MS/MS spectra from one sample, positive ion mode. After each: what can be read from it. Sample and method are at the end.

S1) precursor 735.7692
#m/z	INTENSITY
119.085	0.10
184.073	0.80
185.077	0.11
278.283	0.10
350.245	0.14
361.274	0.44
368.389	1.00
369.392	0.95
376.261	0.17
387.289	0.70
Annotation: Possibly a dimer of the ion at 368.389. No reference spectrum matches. No confident formula. By mass alone: 119.085 C9H11+. Observed at 54.2 min.

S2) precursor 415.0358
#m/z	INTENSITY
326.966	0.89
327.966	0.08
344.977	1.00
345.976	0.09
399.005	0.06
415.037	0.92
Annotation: Likely inorganic or metal-containing ion. Observed at 55.6 min.

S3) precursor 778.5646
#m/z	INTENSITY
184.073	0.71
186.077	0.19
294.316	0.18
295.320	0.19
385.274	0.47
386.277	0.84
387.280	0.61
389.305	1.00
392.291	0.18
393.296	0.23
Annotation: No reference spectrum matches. No confident formula. Observed at 57.6 min.

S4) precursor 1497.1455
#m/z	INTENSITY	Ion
125.000	0.08	C2H6O4P+
184.073	1.00	C5H15NO4P+
185.077	0.15
Annotation: Ion formula probably C82H164NO17P2+. This scan alone may not settle the call. Observed at 57.5 min.

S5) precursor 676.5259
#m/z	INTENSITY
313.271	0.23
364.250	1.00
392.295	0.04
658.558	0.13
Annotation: The ion is C37H75NO7P+. This scan alone may not settle the call. Observed at 57.4 min.

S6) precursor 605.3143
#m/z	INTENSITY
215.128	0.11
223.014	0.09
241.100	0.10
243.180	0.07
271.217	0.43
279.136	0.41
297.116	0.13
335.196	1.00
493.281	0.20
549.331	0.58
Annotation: The ion is C33H51O6P2+. This scan alone may not settle the call. Observed at 57.9 min.

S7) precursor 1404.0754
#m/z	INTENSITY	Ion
98.972	0.07
121.101	0.08	C9H13+
135.117	0.07	C10H15+
149.132	0.06	C11H17+
182.064	0.07
265.252	0.09	C18H33O+
266.283	0.19
279.268	0.12	C19H35O+
339.289	1.00	C21H39O3+
364.259	0.12	C18H39NO4P+
Annotation: Likely the lipid PE O-34:2 (C39H76NO7P, [2M+H]+). Another ion of the same compound would help confirm this. Observed at 57.7 min.

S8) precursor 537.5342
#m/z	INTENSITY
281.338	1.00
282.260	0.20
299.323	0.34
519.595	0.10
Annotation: The ion is C34H69N2O2+. This scan alone may not settle the call. Much of the strong signal is not assigned to this ion. Observed at 57.3 min.

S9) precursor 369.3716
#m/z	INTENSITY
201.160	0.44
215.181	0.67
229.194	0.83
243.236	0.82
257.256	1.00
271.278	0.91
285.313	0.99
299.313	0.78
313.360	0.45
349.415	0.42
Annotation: Ion formula probably C24H49O2+. This scan alone may not settle the call. Much of the strong signal is not assigned to this ion. Observed at 58.0 min.

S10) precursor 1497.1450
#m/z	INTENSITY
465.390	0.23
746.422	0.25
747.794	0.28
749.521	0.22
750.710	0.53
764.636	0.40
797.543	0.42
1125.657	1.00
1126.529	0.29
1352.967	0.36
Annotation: Ion formula probably C82H164NO17P2+. This scan alone may not settle the call. Much of the strong signal is not assigned to this ion. Observed at 57.7 min.

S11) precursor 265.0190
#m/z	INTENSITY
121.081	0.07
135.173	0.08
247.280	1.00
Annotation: Likely inorganic or metal-containing ion. This scan alone may not settle the call. Observed at 55.6 min.

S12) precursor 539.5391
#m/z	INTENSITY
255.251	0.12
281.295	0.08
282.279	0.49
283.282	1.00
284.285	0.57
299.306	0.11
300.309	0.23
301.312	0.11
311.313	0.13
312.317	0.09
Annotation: Ion formula probably C34H69N2O2+. What was isolated is the M+2 isotope of that ion. Observed at 57.5 min.

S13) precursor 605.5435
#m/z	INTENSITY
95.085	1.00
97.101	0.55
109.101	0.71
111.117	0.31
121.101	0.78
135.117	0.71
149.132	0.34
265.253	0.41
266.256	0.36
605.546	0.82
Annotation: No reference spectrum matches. No confident formula. By mass alone: 149.132 C11H17+, 135.117 C10H15+, 121.101 C9H13+, 111.117 C8H15+, 109.101 C8H13+, 97.101 C7H13+, 95.085 C7H11+. Observed at 56.6 min.

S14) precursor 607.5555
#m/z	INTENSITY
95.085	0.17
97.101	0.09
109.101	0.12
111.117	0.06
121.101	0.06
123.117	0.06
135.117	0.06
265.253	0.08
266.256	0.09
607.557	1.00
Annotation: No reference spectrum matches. No confident formula. By mass alone: 135.117 C10H15+, 123.117 C9H15+, 121.101 C9H13+, 111.117 C8H15+, 109.101 C8H13+, 97.101 C7H13+, 95.085 C7H11+. Observed at 53.5 min.

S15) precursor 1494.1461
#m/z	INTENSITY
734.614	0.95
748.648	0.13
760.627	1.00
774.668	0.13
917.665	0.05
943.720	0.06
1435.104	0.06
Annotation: Ion formula probably C80H164N2NaO16P2+. Another ion of the same compound would help confirm this. Much of the strong signal is not assigned to this ion. Observed at 55.3 min.

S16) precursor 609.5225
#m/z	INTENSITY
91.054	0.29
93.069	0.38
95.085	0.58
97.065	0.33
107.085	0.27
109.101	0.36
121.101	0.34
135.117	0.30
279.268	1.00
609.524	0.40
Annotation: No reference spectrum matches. Tentative formulas, best first: C41H69O3+ (score 0.85, explains 97%). If right, neutral C41H68O3, [M+H]+. Assuming C41H69O3+: fragments: 279.268 C19H35O+, 135.117 C10H15+, 121.101 C9H13+, 109.101 C8H13+, 107.085 C8H11+, 97.065 C6H9O+, 95.085 C7H11+, 93.069 C7H9+, 91.054 C7H7+. Observed at 55.7 min.

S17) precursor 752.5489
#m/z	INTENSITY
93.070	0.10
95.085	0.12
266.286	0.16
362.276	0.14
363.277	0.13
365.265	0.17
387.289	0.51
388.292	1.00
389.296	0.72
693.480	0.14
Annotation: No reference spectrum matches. No confident formula. By mass alone: 95.085 C7H11+, 93.070 C7H9+. Observed at 55.7 min.

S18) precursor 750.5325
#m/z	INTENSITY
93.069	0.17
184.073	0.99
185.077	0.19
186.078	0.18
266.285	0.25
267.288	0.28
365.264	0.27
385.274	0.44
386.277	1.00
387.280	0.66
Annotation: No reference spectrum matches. No confident formula. By mass alone: 93.069 C7H9+. Observed at 54.6 min.

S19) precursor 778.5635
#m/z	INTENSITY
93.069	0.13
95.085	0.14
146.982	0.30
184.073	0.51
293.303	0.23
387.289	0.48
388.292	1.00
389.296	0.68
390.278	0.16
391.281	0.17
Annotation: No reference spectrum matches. No confident formula. By mass alone: 95.085 C7H11+, 93.069 C7H9+. Observed at 56.1 min.

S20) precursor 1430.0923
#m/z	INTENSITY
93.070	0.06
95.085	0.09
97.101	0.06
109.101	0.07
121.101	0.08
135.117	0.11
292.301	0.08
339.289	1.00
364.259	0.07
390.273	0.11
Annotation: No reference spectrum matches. No confident formula. By mass alone: 135.117 C10H15+, 121.101 C9H13+, 109.101 C8H13+, 97.101 C7H13+, 95.085 C7H11+, 93.070 C7H9+. Observed at 58.0 min.

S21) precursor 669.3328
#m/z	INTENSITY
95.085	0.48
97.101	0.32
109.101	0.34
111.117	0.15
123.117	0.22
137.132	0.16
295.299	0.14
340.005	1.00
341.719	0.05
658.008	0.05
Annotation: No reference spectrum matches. No confident formula. By mass alone: 137.132 C10H17+, 123.117 C9H15+, 111.117 C8H15+, 109.101 C8H13+, 97.101 C7H13+, 95.085 C7H11+. Observed at 56.5 min.

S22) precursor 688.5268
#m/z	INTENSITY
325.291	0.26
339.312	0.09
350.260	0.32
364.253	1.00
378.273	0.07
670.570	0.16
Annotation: Ion C38H75NO7P+, likely [M+H]+ of C38H74NO7P; structure open. Likely class: Glycerophospholipids. This scan alone may not settle the call. Observed at 56.4 min.

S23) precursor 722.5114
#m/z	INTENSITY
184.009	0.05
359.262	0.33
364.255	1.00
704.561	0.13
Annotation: Ion C41H73NO7P+, likely [M+H]+ of C41H72NO7P; structure open. Observed at 53.2 min.

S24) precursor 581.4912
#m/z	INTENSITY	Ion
93.070	0.30	C7H9+
95.085	0.47	C7H11+
97.064	0.22	C6H9O+
107.086	0.26	C8H11+
109.101	0.24	C8H13+
121.101	0.39	C9H13+
131.086	0.20	C10H11+
135.117	0.21	C10H15+
279.268	1.00	C19H35O+
581.491	0.43	precursor
Annotation: Ion formula probably C39H65O3+. Observed at 53.4 min.

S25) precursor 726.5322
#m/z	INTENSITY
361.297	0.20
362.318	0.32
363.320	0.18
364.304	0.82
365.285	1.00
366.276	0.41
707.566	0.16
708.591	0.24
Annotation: Ion formula probably C41H75NO7P+. What was isolated is the M+2 isotope of that ion. Observed at 55.4 min.

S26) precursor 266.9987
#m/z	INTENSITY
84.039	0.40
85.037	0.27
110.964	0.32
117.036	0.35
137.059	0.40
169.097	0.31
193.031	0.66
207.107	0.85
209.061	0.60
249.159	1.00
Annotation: Likely inorganic or metal-containing ion. This scan alone may not settle the call. Observed at 55.6 min.

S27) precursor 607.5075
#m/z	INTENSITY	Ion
93.070	0.60	C7H9+
95.085	1.00	C7H11+
97.064	0.33	C6H9O+
97.101	0.39	C7H13+
107.085	0.42	C8H11+
109.101	0.47	C8H13+
121.101	0.54	C9H13+
135.117	0.35	C10H15+
279.268	0.64	C19H35O+
495.265	0.40
Annotation: Ion formula probably C41H67O3+. Observed at 54.8 min.

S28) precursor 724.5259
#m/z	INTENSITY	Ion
361.299	0.33	C23H39NO2+•
364.276	1.00
706.574	0.13
Annotation: Ion formula probably C41H75NO7P+. This scan alone may not settle the call. Observed at 56.0 min.

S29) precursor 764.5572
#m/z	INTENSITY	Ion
184.023	0.10
361.297	0.10
378.304	1.00
387.330	0.45
404.327	0.45	C26H44O3+•
623.603	0.06
746.628	0.19
Annotation: Ion formula probably C44H79NO7P+. Likely class: Glycerophospholipids. This scan alone may not settle the call. Observed at 57.1 min.

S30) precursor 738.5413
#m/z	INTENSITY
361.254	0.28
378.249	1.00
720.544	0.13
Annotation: Ion formula probably C42H77NO7P+. Observed at 56.4 min.

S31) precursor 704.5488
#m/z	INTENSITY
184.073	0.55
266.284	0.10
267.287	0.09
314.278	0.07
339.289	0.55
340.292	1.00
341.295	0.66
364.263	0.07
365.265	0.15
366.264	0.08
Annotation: Ion formula probably C39H77NO7P+. What was isolated is the M+2 isotope of that ion. Observed at 57.6 min.

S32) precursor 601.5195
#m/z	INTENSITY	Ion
93.070	0.33	C7H9+
95.085	1.00	C7H11+
97.101	0.29	C7H13+
107.085	0.28	C8H11+
109.101	0.61	C8H13+
121.101	0.53	C9H13+
123.117	0.36	C9H15+
135.117	0.48	C10H15+
149.133	0.26	C11H17+
601.519	0.69	precursor
Annotation: Ion C39H69O4+, likely [M+H-H2O]+ of C39H70O5; structure open. Observed at 54.4 min.

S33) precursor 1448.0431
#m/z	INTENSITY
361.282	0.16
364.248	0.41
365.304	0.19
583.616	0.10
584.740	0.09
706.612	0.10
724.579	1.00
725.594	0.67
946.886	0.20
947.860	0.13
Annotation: The ion is C82H149N2O14P2+. Another ion of the same compound would help confirm this. Much of the strong signal is not assigned to this ion. Observed at 55.4 min.

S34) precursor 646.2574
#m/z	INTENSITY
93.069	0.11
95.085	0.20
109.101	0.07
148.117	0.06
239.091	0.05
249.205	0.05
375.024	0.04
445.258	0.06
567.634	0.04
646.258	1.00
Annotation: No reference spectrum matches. No confident formula. By mass alone: 109.101 C8H13+, 95.085 C7H11+, 93.069 C7H9+. Observed at 53.1 min.

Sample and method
Source: Homo sapiens
Acquired on: LTQ Orbitrap Velos
Run details: treatment: MERS-CoV delta16 mutant infection; time: 18 hours; material: Calu-3 2B4 cells; method: lipidomics, positive mode
Data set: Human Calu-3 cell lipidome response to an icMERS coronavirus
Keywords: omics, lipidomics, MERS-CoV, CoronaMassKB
